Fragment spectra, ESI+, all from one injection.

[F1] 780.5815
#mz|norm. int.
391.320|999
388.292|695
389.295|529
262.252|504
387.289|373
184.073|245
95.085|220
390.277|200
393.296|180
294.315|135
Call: Fragments with one fitting formula: 95.085 C7H11+. No confident formula. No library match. RT = 3510 s

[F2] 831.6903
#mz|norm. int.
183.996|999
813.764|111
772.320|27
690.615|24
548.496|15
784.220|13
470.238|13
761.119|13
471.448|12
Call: Best ion formula, uncertain: C47H96N2O7P+. This scan alone may not settle the call. RT = 3508 s

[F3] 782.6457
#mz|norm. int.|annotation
602.573|999|C36H76NO5+
620.570|547|
601.657|358|
600.573|176|C40H74NO2+
619.610|158|
604.613|112|
603.697|76|
618.740|73|
590.609|71|
723.588|41|
Call: Probably HexCer 40:2;O2, C46H87NO8, as [M+H]+. This scan alone may not settle the call. RT = 3489 s

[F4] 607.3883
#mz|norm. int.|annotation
495.265|999|C30H40O4P+
439.203|242|C26H32O4P+
551.328|228|C34H48O4P+ (loss of C4H8)
95.085|81|C7H11+
109.101|51|C8H13+
97.101|38|
383.141|31|
135.116|30|
96.089|27|
121.101|24|
Call: Likely formula C38H55O4P ([M+H]+, ion C38H56O4P+). RT = 3494 s.
Possible structures for C38H55O4P [M+H]+ (probability): CC(C)(C)c1ccc(OP(=O)(Oc2ccc(C(C)(C)C)cc2C(C)(C)C)Oc2ccc(C(C)(C)C)cc2C(C)(C)C)cc1 (in silico) 0.16 | (2-tert-butylphenyl) bis(2,4-ditert-butylphenyl) phosphate, CC(C)(C)c1ccc(OP(=O)(Oc2ccccc2C(C)(C)C)Oc2ccc(C(C)(C)C)cc2C(C)(C)C)c(C(C)(C)C)c1 0.04 | something else 0.80

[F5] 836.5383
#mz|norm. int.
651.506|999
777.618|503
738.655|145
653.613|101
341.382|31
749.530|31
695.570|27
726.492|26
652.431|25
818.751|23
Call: A weak lead: PS 40:6, C46H78NO10P, [M+H]+. This scan alone may not settle the call. RT = 3507 s

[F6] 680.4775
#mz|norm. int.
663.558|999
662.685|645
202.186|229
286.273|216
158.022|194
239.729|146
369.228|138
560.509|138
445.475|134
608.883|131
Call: Best ion formula, uncertain: C42H67NO4P+. This ion alone may not settle the call. Some main peaks are unassigned, so the spectrum may be mixed. RT = 3491 s

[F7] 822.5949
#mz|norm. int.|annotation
184.073|999|C5H15NO4P+
681.581|465|C45H77O4+
341.304|171|C21H41O3+
95.085|70|C7H11+
109.101|60|C8H13+
91.054|56|C7H7+
131.085|51|C10H11+
97.101|35|
639.585|35|
117.070|33|
Call: Best ion formula, uncertain: C47H85NO8P+. RT = 3513 s

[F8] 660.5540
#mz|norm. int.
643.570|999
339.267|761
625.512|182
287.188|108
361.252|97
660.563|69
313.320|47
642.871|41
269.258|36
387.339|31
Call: Best ion formula, uncertain: C41H74NO5+. RT = 3518 s

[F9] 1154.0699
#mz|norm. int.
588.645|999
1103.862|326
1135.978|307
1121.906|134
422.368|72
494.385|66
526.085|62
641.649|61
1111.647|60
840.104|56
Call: Composition C72H142N2NaO6+; not identified further. This ion alone may not settle the call. Some main peaks are unassigned, so the spectrum may be mixed. RT = 3500 s

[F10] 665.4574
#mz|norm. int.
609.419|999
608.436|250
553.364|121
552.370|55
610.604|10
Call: Best ion formula, uncertain: C42H64O4P+. The selected precursor is its M+2 isotope peak. RT = 3491 s

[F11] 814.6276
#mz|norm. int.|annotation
184.037|999|C4H11NO5P+
771.434|253|
673.525|105|
796.774|31|
524.444|31|
716.450|24|
772.817|23|
797.595|19|
652.775|18|
502.267|18|
Call: Best ion formula, uncertain: C46H89NO8P+. This scan alone may not settle the call. RT = 3495 s

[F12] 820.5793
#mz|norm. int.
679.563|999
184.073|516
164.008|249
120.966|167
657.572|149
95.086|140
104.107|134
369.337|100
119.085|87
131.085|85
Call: Composition C47H83NO8P+; not identified further. RT = 3487 s

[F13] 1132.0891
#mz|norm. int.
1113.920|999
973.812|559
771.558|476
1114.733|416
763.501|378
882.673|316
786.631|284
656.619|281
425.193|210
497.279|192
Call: Best ion formula, uncertain: C72H143N2O6+. This ion alone may not settle the call. Some main peaks are unassigned, so the spectrum may be mixed. RT = 3501 s

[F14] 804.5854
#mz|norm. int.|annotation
392.269|999|
413.284|449|C30H37O+
786.601|290|
184.081|73|
294.295|47|
745.527|33|
761.624|20|
393.327|16|
185.074|16|
Call: Best ion formula, uncertain: C47H83NO7P+. This scan alone may not settle the call. RT = 3507 s

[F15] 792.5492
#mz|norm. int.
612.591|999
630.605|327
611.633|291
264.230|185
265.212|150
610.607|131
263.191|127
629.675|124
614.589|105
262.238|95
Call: Composition C45H79NO8P+; not identified further. This scan alone may not settle the call. Some main peaks are unassigned, so the spectrum may be mixed. RT = 3516 s

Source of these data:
Organism: Mus musculus
MS platform: LTQ Orbitrap Velos
Study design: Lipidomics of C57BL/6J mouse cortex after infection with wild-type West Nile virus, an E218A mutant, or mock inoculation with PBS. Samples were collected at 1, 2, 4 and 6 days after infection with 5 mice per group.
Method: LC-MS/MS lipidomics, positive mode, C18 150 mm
Material: brain cortex
Extract: MPLEx chloroform/methanol, lipid phase
Strain: C57BL/6J
Time: 1 days
Treatment: wild-type West Nile virus
Title: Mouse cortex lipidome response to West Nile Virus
Tags: omics, lipidomics, WNV
MassIVE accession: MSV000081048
